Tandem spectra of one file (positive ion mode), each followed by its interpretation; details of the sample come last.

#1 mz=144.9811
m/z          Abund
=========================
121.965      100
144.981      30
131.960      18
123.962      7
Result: Reads as inorganic or metal-containing ion. Elutes at 783 s.

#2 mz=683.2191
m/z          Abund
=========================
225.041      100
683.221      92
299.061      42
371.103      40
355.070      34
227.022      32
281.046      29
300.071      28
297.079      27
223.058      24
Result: Reads as siloxane background ion. A better scan would help confirm this. Elutes at 784 s.

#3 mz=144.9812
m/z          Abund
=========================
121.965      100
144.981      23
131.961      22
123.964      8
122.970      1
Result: Reads as inorganic or metal-containing ion. Elutes at 784 s.

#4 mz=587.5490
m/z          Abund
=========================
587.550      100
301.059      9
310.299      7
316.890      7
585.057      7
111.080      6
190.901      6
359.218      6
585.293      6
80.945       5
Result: Best ion formula, uncertain: C36H72N2NaO2+. Another ion of the same compound would help confirm this. Elutes at 785 s.

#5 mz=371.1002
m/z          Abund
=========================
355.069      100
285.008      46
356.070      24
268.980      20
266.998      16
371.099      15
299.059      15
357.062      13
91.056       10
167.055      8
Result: Reads as siloxane background ion. Elutes at 786 s.

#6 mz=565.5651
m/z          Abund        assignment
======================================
282.279      100          C18H36NO+
310.309      71           C20H40NO+
565.569      62           C36H73N2O2+ (precursor)
299.306      24           C18H39N2O+
283.279      19
327.339      15
311.315      14
309.312      8            C21H41O+
328.337      8
300.302      7
Result: [M+H]+ of C36H72N2O2; probably N-[2-(hexadecanoylamino)ethyl]octadecanamide, CCCCCCCCCCCCCCCCCC(=O)NCCNC(=O)CCCCCCCCCCCCCCC or a near isomer. Elutes at 786 s.
Chance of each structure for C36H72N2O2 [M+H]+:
- N-[2-(hexadecanoylamino)ethyl]octadecanamide, CCCCCCCCCCCCCCCCCC(=O)NCCNC(=O)CCCCCCCCCCCCCCC, p=0.71
- something else, p=0.29

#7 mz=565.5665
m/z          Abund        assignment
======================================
310.309      100          C20H40NO+
282.280      88           C18H36NO+
565.567      70           C36H73N2O2+ (precursor)
327.338      21           C20H43N2O+
281.297      17
299.303      16           C18H39N2O+
283.281      14
309.323      11           C20H41N2+
311.315      7
309.299      7
Result: [M+H]+ of C36H72N2O2; probably N-[2-(hexadecanoylamino)ethyl]octadecanamide, CCCCCCCCCCCCCCCCCC(=O)NCCNC(=O)CCCCCCCCCCCCCCC or a near isomer. Elutes at 788 s.
Chance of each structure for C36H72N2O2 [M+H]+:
- N-[2-(hexadecanoylamino)ethyl]octadecanamide, CCCCCCCCCCCCCCCCCC(=O)NCCNC(=O)CCCCCCCCCCCCCCC, p=0.72
- something else, p=0.28

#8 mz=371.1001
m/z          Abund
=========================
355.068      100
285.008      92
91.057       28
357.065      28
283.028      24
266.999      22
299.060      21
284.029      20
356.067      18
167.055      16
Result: Reads as siloxane background ion. Elutes at 789 s.

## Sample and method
Species: Citrus sinensis
MS platform: maXis 4G
Strain: Valencia orange
Extract: ethanol
Material: leaf
Study: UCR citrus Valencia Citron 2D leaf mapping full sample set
